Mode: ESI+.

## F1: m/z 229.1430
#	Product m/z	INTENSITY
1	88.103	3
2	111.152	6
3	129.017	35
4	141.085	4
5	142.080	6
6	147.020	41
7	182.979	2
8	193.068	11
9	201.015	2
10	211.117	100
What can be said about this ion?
Best ion formula, uncertain: C12H21O4+. A better scan would help confirm this. Some main peaks are unassigned, so the spectrum may be mixed. Eluted at 5.0 min.

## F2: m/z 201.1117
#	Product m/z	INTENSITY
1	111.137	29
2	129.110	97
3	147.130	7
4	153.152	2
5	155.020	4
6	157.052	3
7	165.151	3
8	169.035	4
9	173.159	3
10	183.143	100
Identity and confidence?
Best ion formula, uncertain: C10H17O4+. A better scan would help confirm this. Some main peaks are unassigned, so the spectrum may be mixed. Eluted at 5.0 min.

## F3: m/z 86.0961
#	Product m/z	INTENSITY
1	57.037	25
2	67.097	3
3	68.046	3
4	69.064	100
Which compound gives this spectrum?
Best ion formula, uncertain: C5H12N+. Some main peaks are unassigned, so the spectrum may be mixed. Eluted at 5.0 min.

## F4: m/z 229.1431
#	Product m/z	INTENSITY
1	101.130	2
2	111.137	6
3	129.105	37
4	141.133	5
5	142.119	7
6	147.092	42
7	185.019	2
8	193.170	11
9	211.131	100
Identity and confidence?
Best ion formula, uncertain: C12H21O4+. A better scan would help confirm this. Eluted at 5.0 min.

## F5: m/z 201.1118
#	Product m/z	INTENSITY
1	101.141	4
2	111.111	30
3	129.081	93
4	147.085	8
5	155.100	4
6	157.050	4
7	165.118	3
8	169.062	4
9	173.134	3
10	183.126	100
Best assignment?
Best ion formula, uncertain: C10H17O4+. A better scan would help confirm this. Some main peaks are unassigned, so the spectrum may be mixed. Eluted at 5.0 min.

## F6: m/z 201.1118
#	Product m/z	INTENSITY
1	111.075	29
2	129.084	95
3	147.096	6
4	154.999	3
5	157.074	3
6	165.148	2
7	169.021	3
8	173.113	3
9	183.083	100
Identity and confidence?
Best ion formula, uncertain: C10H17O4+. A better scan would help confirm this. Some main peaks are unassigned, so the spectrum may be mixed. Eluted at 5.0 min.

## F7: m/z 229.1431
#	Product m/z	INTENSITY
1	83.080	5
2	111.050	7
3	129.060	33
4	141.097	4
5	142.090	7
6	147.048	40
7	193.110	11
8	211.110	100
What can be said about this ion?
Best ion formula, uncertain: C12H21O4+. A better scan would help confirm this. Some main peaks are unassigned, so the spectrum may be mixed. Eluted at 5.0 min.

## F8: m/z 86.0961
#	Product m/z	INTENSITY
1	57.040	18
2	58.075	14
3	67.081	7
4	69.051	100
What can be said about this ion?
The ion is C5H12N+. A better scan would help confirm this. Some main peaks are unassigned, so the spectrum may be mixed. Eluted at 5.0 min.

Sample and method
Source: Homo sapiens
Acquired on: LTQ Orbitrap Velos (Thermo Scientific)
Run details: material: maternal plasma
Study: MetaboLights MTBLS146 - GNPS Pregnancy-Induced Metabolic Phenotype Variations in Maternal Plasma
